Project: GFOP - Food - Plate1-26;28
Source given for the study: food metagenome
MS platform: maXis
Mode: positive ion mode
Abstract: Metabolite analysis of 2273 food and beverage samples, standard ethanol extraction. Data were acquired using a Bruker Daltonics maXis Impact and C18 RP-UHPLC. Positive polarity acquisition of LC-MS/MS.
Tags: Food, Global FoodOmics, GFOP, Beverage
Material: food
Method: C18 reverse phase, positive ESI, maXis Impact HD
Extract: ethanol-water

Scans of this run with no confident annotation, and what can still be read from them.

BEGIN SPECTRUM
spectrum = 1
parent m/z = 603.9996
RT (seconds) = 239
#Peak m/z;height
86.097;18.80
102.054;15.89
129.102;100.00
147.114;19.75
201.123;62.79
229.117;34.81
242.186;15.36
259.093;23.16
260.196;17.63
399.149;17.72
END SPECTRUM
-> Small ions: 102.054 C4H8NO2+, 86.097 C5H12N+. Possible markers: 86.097 (leucine or isoleucine immonium).

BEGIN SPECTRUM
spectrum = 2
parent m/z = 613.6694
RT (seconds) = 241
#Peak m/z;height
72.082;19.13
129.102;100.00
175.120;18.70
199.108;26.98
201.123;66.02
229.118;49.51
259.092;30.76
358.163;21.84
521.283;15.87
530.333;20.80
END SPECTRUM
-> Small ions: 129.102 C6H13N2O+.

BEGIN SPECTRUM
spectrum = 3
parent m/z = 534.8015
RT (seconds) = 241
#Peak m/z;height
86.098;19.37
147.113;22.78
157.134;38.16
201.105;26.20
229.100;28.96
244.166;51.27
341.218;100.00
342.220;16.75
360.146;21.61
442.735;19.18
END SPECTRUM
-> Small ions: 157.134 C8H17N2O+, 147.113 C6H15N2O2+.

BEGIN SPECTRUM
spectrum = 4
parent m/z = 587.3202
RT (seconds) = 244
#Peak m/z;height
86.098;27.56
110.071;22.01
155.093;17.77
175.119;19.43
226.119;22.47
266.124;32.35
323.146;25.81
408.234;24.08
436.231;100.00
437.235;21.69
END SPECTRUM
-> Small ions: 155.093 C6H11N4O+, 110.071 C5H8N3+. Possible markers: 110.071 (histidine immonium).

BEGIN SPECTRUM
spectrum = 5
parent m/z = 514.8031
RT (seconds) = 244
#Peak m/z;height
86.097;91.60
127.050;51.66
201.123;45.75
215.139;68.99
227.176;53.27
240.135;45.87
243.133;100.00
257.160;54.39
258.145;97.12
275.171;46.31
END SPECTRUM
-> Small ions: 127.050 C5H7N2O2+, 86.097 C5H12N+. Possible markers: 86.097 (leucine or isoleucine immonium).

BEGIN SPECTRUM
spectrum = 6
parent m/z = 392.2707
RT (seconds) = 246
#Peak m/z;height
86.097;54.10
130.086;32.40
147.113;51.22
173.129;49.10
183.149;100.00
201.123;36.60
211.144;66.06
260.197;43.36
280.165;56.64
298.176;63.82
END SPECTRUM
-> Small ions: 173.129 C8H17N2O2+, 147.113 C6H15N2O2+, 130.086 C6H12NO2+, 86.097 C5H12N+. Possible markers: 86.097 (leucine or isoleucine immonium).

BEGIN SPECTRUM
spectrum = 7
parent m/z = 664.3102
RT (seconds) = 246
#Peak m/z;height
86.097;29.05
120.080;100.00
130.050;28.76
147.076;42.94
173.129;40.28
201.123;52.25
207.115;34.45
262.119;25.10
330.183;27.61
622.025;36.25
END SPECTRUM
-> Small ions: 147.076 C5H11N2O3+, 130.050 C5H8NO3+, 120.080 C8H10N+. Possible markers: 120.080 (phenylalanine immonium).

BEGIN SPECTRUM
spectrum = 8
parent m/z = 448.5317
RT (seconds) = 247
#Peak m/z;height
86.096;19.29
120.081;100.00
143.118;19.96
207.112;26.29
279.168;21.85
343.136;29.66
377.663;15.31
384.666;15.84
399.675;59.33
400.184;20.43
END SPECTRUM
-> Small ions: 143.118 C7H15N2O+, 120.081 C8H10N+, 86.096 C5H12N+. Possible markers: 120.081 (phenylalanine immonium), 86.096 (leucine or isoleucine immonium).
